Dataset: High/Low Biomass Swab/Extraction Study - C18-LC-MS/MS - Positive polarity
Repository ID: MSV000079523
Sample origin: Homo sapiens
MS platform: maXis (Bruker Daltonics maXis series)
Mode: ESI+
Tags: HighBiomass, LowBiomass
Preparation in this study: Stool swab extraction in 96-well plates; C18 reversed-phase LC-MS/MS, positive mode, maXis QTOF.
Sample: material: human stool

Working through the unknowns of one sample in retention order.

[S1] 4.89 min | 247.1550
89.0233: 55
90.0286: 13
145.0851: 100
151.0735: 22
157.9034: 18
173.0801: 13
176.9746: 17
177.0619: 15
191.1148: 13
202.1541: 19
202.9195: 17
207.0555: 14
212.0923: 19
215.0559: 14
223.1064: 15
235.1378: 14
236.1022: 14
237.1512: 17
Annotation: Ion formula probably C12H23O5+. Some main peaks are unassigned, so the spectrum may be mixed.

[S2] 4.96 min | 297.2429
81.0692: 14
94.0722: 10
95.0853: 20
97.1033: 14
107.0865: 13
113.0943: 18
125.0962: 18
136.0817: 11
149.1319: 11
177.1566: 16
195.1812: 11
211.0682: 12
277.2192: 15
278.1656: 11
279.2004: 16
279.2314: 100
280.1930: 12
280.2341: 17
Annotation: A weak lead: FA 18:2;O, C18H32O3, [M+H]+. (p = 0.51).
Peak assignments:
- 81.0692: C6H9+
- 95.0853: C7H11+
- 107.0865: C8H11+
- 125.0962: C8H13O+
- 149.1319: C11H17+
- 279.2314: C18H31O2+

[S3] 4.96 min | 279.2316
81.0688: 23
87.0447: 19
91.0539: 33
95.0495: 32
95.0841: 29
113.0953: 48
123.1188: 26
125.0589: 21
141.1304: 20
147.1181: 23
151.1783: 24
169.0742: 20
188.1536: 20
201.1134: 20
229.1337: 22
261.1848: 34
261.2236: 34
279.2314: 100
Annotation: The ion is C18H31O2+.

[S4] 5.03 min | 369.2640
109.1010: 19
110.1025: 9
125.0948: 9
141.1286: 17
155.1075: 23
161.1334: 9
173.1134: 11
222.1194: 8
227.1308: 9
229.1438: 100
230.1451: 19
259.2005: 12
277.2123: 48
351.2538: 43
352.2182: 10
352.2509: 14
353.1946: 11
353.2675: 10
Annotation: Ion formula probably C21H37O5+. (p = 0.80).
Peak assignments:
- 109.1010: C8H13+
- 125.0948: C8H13O+
- 141.1286: C9H17O+
- 155.1075: C9H15O2+
- 161.1334: C12H17+
- 229.1438: C12H21O4+
- 351.2538: C21H35O4+

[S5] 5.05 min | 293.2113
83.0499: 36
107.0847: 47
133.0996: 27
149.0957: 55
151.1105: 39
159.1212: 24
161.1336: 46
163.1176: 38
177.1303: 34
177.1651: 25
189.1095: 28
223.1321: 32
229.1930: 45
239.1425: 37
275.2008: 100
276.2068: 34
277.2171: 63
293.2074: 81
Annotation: Precursor loses H2O to 275.2008, CH2O2 + H2O to 229.1930. Fragments with one fitting formula: 161.1336 C12H17+. No confident formula. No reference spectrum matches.

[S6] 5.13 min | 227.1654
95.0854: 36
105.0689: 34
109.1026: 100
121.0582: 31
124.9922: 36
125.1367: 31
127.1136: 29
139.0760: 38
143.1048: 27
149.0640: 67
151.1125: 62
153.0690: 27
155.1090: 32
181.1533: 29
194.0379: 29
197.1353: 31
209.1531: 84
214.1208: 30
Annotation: Ion formula probably C13H23O3+. Some main peaks are unassigned, so the spectrum may be mixed.

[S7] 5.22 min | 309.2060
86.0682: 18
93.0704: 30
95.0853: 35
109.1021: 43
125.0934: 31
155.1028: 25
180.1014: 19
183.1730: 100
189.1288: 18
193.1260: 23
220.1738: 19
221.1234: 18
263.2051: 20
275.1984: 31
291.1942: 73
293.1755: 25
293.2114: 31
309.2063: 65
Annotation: Ion formula probably C18H29O4+.

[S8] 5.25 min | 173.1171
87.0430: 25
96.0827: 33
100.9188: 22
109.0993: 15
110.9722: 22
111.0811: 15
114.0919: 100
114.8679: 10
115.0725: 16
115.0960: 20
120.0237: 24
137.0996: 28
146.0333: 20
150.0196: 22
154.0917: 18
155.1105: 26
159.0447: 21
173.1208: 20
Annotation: Ion formula probably C9H17O3+. Some main peaks are unassigned, so the spectrum may be mixed.

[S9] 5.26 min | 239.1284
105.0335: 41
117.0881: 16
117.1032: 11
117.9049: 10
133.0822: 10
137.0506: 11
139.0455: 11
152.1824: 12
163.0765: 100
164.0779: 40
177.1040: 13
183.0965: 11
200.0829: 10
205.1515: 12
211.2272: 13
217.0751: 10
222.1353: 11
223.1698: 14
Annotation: Ion C13H19O4+, likely [M+H]+ of C13H18O4; structure open. Some main peaks are unassigned, so the spectrum may be mixed.

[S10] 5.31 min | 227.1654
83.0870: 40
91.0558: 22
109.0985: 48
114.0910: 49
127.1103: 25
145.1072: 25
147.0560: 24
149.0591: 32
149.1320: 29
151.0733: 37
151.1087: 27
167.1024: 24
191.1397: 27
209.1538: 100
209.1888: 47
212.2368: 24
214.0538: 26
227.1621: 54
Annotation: Ion formula probably C13H23O3+. Some main peaks are unassigned, so the spectrum may be mixed.

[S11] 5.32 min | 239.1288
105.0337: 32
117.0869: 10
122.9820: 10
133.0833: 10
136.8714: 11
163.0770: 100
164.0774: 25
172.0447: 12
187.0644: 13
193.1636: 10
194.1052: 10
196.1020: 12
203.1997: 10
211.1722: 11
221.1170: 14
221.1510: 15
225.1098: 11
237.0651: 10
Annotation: Ion C13H19O4+, likely [M+H]+ of C13H18O4; structure open.

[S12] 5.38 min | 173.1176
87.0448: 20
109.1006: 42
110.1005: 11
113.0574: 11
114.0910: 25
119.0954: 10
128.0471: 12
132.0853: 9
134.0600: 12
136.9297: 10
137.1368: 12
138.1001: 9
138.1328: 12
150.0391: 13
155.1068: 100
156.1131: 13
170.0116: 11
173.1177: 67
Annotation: Ion C9H17O3+, likely [M+H]+ of C9H16O3; structure open. (p = 0.79).
Peak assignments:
- 87.0448: C4H7O2+
- 109.1006: C8H13+
- 155.1068: C9H15O2+
- 173.1177: precursor
Structure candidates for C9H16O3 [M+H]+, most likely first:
- FA 9:1+1O, O=CCCCCCCCC(=O)O, p=11%
- 4-hydroxy-4-methyl-3-propan-2-yloxan-2-one, CC(C)C1C(=O)OCCC1(C)O, p=9%
- 5-hydroxy-2,4-dimethylhept-2-enoic acid, CCC(O)C(C)C=C(C)C(=O)O, p=6%
- 5-(1-hydroxyethyl)-3-propan-2-yloxolan-2-one, CC(C)C1CC(C(C)O)OC1=O, p=4%
- something else, p=70%

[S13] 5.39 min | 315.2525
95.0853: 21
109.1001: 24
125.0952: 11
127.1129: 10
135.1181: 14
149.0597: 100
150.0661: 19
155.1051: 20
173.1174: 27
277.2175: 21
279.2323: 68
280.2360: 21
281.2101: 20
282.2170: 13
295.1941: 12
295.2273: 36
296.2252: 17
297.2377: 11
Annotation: Ion formula probably C18H35O4+.

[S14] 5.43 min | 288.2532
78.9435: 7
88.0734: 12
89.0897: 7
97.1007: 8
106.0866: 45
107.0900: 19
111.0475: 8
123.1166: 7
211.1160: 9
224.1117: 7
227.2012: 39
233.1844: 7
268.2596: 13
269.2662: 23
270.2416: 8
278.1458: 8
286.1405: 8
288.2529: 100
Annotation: Tentatively Lauryl diethanolamide, CCCCCCCCCCCC(=O)N(CCO)CCO or a related isomer (C16H33NO3, [M+H]+).

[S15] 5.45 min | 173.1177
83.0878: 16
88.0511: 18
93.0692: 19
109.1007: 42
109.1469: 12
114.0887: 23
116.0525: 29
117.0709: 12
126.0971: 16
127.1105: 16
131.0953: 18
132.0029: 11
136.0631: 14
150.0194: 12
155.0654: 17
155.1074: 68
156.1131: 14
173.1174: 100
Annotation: Ion C9H17O3+, likely [M+H]+ of C9H16O3; structure open.
